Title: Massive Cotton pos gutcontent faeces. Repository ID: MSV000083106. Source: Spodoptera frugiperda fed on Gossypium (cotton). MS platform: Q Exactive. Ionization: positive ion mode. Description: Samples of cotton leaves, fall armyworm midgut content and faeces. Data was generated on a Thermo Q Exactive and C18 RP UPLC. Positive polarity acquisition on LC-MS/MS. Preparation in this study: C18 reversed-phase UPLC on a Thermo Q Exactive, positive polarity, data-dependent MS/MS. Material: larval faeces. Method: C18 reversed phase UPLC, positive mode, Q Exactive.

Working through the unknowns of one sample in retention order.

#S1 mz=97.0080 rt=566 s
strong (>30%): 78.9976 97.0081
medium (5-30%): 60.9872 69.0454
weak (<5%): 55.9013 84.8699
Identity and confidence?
Neutral losses: H2O to 78.9976, 2 H2O to 60.9872.

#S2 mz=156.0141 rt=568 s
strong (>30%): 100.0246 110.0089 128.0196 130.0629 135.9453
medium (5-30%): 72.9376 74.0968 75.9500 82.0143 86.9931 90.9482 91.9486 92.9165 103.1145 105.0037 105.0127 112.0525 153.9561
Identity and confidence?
Ion formula probably C2H6NO7+.

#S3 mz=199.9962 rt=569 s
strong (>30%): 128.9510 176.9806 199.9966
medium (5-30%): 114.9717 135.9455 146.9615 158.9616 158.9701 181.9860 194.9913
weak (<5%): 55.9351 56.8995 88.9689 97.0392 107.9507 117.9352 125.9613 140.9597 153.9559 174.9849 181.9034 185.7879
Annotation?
Reads as inorganic or metal-containing ion. Confidence 0.80.
